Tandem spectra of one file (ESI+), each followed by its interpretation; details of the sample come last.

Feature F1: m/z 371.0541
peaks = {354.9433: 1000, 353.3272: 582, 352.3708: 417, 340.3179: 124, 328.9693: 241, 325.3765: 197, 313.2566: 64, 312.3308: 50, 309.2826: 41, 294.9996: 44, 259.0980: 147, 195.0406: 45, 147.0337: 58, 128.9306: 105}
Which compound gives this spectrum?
Likely metal adduct ion. A better scan would help confirm this. tR 1812 s.

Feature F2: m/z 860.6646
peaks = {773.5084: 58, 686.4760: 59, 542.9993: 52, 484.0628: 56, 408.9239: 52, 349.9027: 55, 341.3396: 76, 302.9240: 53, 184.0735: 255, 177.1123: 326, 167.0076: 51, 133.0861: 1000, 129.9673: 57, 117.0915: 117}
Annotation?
Fragments with one fitting formula: 133.0861 C6H13O3+, 117.0915 C6H13O2+. Commonly read as 133.0861 (polyethylene glycol unit), though other structures fit. tR 1846 s.

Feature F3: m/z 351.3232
peaks = {351.3246: (1000, "precursor"), 165.1638: (60, "C12H21+"), 155.1071: (108, "C9H15O2+"), 151.1483: (57, "C11H19+"), 137.1329: (64, "C10H17+"), 123.1167: (172, "C9H15+"), 123.0800: (59, "C8H11O+"), 122.0602: 76, 121.1016: (61, "C9H13+"), 113.0597: (153, "C6H9O2+"), 111.1169: (58, "C8H15+"), 109.1011: (176, "C8H13+"), 97.1010: (69, "C7H13+"), 95.0853: (111, "C7H11+")}
Identity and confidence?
Ion C23H43O2+, likely [M+H]+ of C23H42O2; structure open. tR 1854 s.

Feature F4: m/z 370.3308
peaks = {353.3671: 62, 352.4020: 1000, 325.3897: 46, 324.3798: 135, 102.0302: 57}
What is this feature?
Ion formula probably C22H44NO3+. Some main peaks are unassigned, so the spectrum may be mixed. tR 1932 s.

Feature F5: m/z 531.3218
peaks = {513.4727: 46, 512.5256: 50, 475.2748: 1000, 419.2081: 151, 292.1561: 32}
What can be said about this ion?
Candidate ion formulas, none certain: C33H43N2O4+ (score 0.10, explains 76%). tR 1957 s.

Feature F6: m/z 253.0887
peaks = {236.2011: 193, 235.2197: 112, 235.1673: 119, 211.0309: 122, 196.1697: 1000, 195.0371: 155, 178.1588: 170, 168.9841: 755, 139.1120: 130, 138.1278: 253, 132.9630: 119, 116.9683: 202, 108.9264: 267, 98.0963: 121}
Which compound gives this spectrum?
Fragments with one fitting formula: 139.1120 C9H15O+. tR 2174 s.

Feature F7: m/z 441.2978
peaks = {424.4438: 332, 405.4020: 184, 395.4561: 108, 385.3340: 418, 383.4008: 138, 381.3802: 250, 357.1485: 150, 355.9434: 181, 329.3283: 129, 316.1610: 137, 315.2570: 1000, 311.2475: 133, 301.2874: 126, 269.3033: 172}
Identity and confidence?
Ion formula probably C26H42NaO4+. A better scan would help confirm this. Some main peaks are unassigned, so the spectrum may be mixed. tR 2197 s.

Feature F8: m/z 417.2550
peaks = {417.2560: (120, "precursor"), 361.1931: (1000, "C21H30O3P+ (C4H8 lost)"), 305.1306: (157, "C17H22O3P+")}
What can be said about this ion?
Ion C25H38O3P+, likely [M+H]+ of C25H37O3P; structure open. Likely class: Benzene and substituted derivatives. A better scan would help confirm this. tR 2204 s.
Possible structures for C25H37O3P [M+H]+ (probability): CC(C)(C)c1ccc(OP(C)(=O)Oc2ccc(C(C)(C)C)cc2C(C)(C)C)cc1 (in silico) 0.06; Cc1ccc(OP(O)Oc2ccc(C(C)(C)C)cc2C(C)(C)C)c(C(C)(C)C)c1 0.04; Cc1cc(C(C)(C)C)ccc1OP(O)Oc1ccc(C(C)(C)C)cc1C(C)(C)C 0.03; none of these 0.87

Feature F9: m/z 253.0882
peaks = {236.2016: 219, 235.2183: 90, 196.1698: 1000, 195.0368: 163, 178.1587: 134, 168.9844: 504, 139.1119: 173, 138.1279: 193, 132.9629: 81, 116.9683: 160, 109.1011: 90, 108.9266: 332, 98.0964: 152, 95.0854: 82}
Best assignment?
Fragments with one fitting formula: 139.1119 C9H15O+, 109.1011 C8H13+, 95.0854 C7H11+. tR 2253 s.

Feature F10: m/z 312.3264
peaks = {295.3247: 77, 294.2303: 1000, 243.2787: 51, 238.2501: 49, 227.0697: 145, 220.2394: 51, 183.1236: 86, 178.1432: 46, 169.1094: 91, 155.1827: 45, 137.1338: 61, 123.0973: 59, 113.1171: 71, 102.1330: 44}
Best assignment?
Ion formula probably C20H42NO+. A better scan would help confirm this. Some main peaks are unassigned, so the spectrum may be mixed. tR 2279 s.

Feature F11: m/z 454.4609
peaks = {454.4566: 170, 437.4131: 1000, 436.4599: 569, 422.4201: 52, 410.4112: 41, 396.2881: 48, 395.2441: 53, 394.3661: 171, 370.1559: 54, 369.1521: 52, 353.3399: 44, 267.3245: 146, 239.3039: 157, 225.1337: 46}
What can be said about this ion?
Ion formula probably C29H60NO2+. A better scan would help confirm this. Some main peaks are unassigned, so the spectrum may be mixed. tR 2292 s.

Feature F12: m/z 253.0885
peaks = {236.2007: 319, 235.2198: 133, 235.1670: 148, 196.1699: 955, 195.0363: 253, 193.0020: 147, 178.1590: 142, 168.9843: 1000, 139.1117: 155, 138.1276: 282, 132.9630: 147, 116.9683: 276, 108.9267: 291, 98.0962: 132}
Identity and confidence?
Unassigned. tR 2377 s.

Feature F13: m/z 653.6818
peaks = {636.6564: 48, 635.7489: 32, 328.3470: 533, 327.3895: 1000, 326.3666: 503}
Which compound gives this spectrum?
Ion formula probably C42H87N2O2+. What was isolated is the M+2 isotope of that ion. tR 2422 s.

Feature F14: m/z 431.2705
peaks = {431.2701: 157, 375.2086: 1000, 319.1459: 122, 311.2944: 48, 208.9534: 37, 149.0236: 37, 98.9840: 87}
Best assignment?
Losses from the precursor: C4H8 to 375.2086. Candidate ion formulas, none certain: C26H40O3P+ (score 0.10, explains 69%). tR 2427 s.

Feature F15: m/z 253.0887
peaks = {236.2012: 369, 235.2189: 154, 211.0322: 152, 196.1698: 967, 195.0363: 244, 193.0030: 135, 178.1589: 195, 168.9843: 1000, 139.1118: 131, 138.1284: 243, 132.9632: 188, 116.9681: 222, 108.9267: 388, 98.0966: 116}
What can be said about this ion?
Fragments with one fitting formula: 139.1118 C9H15O+. tR 2447 s.

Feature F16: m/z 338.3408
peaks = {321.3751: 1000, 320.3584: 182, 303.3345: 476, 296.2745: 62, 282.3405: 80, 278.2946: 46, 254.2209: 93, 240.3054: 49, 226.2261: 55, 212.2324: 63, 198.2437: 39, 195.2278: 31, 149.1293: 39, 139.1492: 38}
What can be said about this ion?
Ion formula C22H44NO+; adduct and structure open. A better scan would help confirm this. Some main peaks are unassigned, so the spectrum may be mixed. tR 2521 s.

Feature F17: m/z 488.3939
peaks = {327.2533: (1000, "C19H35O4+"), 127.1118: (314, "C8H15O+"), 109.1011: (71, "C8H13+")}
Identity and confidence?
Ion formula probably C27H54NO6+. tR 2546 s.

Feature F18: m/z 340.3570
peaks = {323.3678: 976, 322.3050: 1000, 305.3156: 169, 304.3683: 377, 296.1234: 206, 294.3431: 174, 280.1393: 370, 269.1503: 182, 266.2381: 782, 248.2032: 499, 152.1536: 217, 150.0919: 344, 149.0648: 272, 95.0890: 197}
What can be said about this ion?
No annotation. tR 2605 s.

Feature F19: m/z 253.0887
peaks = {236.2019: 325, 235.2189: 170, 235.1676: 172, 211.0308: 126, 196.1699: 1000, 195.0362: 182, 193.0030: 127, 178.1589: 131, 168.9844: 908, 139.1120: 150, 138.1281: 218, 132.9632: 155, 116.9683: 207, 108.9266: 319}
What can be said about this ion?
Fragments with one fitting formula: 139.1120 C9H15O+. tR 2645 s.

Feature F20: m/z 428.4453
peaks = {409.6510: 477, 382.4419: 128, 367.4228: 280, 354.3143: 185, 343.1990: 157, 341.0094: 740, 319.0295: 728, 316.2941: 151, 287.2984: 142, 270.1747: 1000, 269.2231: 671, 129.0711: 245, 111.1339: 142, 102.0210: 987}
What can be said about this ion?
Ion formula C27H58NO2+; adduct and structure open. A better scan would help confirm this. Some main peaks are unassigned, so the spectrum may be mixed. tR 2743 s.

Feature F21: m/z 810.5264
peaks = {626.5224: 385, 342.3085: 133, 341.3051: (160, "C21H41O3+"), 340.2940: 38, 339.2906: (61, "C21H39O3+"), 185.0776: 62, 184.0735: (1000, "C5H15NO4P+"), 146.9819: 52, 145.1021: (43, "C11H13+"), 131.0862: (45, "C10H11+"), 119.0858: (59, "C9H11+"), 109.1011: 37, 95.0856: (81, "C7H11+"), 91.0541: 38}
Identity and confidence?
Ion C44H77NO10P+, likely [M+H]+ of C44H76NO10P; structure open. Likely class: Glycerophospholipids. tR 2898 s.

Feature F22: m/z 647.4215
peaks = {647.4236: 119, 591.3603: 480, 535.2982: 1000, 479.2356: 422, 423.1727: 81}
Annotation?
Losses from the precursor: C4H8 to 591.3603. Candidate ion formulas, none certain: C41H60O4P+ (score 0.32, explains 100%). tR 3049 s.

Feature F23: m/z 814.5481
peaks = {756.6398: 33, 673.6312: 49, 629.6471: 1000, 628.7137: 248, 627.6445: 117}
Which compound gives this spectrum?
Ion formula probably C44H79NO10P+. What was isolated is the M+2 isotope of that ion. tR 3077 s.

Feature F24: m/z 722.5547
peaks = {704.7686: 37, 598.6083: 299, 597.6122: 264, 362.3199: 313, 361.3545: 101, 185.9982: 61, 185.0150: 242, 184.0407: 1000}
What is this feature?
Ion formula probably C40H77NNaO8+. This ion alone may not settle the call. tR 3141 s.

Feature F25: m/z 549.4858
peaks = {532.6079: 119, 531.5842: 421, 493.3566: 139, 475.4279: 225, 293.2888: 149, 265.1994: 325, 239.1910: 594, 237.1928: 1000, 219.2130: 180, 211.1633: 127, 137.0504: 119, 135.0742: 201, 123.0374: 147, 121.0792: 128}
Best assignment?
Ion formula C35H65O4+; adduct and structure open. A better scan would help confirm this. Some main peaks are unassigned, so the spectrum may be mixed. tR 3160 s.

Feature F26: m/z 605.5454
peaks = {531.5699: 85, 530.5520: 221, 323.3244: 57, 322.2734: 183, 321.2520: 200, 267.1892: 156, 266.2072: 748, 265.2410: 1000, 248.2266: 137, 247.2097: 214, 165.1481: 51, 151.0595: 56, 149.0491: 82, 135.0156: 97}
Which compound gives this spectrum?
Ion formula C39H73O4+; adduct and structure open. A better scan would help confirm this. Some main peaks are unassigned, so the spectrum may be mixed. tR 3378 s.

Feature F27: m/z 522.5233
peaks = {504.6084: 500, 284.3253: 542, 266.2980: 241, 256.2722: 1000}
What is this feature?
Ion formula probably C34H68NO2+. tR 3422 s.

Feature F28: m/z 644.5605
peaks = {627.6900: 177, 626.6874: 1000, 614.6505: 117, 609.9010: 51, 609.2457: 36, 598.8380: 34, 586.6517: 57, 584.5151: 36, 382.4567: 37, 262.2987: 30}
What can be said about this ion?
Ion formula probably C41H74NO4+. This ion alone may not settle the call. Some main peaks are unassigned, so the spectrum may be mixed. tR 3665 s.

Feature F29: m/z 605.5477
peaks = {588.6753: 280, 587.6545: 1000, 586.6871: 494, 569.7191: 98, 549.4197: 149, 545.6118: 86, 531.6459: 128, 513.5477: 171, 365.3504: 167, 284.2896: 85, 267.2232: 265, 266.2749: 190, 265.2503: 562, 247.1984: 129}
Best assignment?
Ion formula C39H73O4+; adduct and structure open. A better scan would help confirm this. tR 3753 s.

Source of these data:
Source: Homo sapiens
Acquired on: LTQ Orbitrap Velos
Study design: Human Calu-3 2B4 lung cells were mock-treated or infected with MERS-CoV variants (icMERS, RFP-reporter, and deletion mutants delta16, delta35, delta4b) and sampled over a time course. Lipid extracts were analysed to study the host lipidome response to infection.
Time: 0 hours
Method: lipidomics, positive mode
Treatment: MERS-CoV delta4b mutant infection
Material: Calu-3 2B4 cells
Data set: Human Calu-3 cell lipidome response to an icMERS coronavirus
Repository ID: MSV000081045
